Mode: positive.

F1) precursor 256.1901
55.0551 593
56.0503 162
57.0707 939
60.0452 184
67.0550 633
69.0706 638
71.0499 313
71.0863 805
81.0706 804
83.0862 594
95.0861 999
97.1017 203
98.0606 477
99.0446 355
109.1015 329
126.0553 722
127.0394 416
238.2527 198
Ion C14H26NO3+, likely [M+H]+ of C14H25NO3; structure open. Confidence 0.89. Retention 2.9 min.
Assigned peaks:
  55.0551: C4H7+
  56.0503: C3H6N+
  57.0707: C4H9+
  60.0452: C2H6NO+
  67.0550: C5H7+
  69.0706: C5H9+
  71.0499: C4H7O+
  71.0863: C5H11+
  81.0706: C6H9+
  83.0862: C6H11+
  95.0861: C7H11+
  97.1017: C7H13+
  98.0606: C5H8NO+
  99.0446: C5H7O2+
  109.1015: C8H13+
  126.0553: C6H8NO2+
  127.0394: C6H7O3+

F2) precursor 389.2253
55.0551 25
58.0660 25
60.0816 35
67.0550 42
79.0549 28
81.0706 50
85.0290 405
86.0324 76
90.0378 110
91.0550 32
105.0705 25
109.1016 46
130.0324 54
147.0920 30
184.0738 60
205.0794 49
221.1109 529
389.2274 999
Tentative formulas, best first: C22H33N2O2S+ (85% of fragment height). If right, neutral C22H32N2O2S, [M+H]+. Assuming C22H33N2O2S+: fragments: 221.1109 C12H17N2S+, 205.0794 C11H13N2S+, 147.0920 C9H11N2+, 130.0324 C5H8NOS+, 109.1016 C8H13+, 105.0705 C8H9+, 91.0550 C7H7+, 90.0378 C3H8NS+, 85.0290 C4H5O2+, 81.0706 C6H9+, 79.0549 C6H7+, 67.0550 C5H7+, 60.0816 C3H10N+, 58.0660 C3H8N+, 55.0551 C4H7+. Retention 2.7 min.

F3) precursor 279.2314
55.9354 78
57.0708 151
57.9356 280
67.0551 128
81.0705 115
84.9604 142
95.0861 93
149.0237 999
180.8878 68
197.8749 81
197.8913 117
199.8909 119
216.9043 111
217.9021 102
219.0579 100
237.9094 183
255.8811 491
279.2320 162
Best ion formula, uncertain: C18H31O2+. Some main peaks are unassigned, so the spectrum may be mixed. Retention 6.8 min.

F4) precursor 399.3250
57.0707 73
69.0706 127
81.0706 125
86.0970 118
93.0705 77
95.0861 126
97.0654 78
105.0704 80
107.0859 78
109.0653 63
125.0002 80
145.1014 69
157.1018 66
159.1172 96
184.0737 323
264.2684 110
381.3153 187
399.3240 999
Low-mass fragments fit 159.1172 C12H15+, 157.1018 C12H13+, 145.1014 C11H13+, 109.0653 C7H9O+, 107.0859 C8H11+, 105.0704 C8H9+, 97.0654 C6H9O+, 95.0861 C7H11+, 93.0705 C7H9+, 86.0970 C5H12N+, 81.0706 C6H9+, 69.0706 C5H9+, 57.0707 C4H9+. Retention 3.3 min.

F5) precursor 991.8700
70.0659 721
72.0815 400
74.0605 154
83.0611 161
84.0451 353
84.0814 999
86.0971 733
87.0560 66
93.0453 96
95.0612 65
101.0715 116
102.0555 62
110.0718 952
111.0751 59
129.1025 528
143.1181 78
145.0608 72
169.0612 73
Low-mass fragments fit 169.0612 C7H9N2O3+, 145.0608 C5H9N2O3+, 129.1025 C6H13N2O+, 110.0718 C5H8N3+, 102.0555 C4H8NO2+, 101.0715 C4H9N2O+, 95.0612 C5H7N2+, 93.0453 C5H5N2+, 87.0560 C3H7N2O+, 86.0971 C5H12N+, 84.0814 C5H10N+, 84.0451 C4H6NO+, 83.0611 C4H7N2+, 74.0605 C3H8NO+, 72.0815 C4H10N+, 70.0659 C4H8N+. Often a marker: 110.0718 (histidine immonium), 86.0971 (leucine or isoleucine immonium), 84.0814 (lysine or pipecolate immonium); isomers are possible. Retention 6.2 min.

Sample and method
Species: Mus musculus
Acquired on: Q Exactive Plus
Sample metadata: treatment: influenza A virus infection; method: C8 reverse phase, positive polarity, ddMS2, Q Exactive Plus; extract: methanol-water then dichloromethane-methanol; material: lung tissue; health: influenza
Title: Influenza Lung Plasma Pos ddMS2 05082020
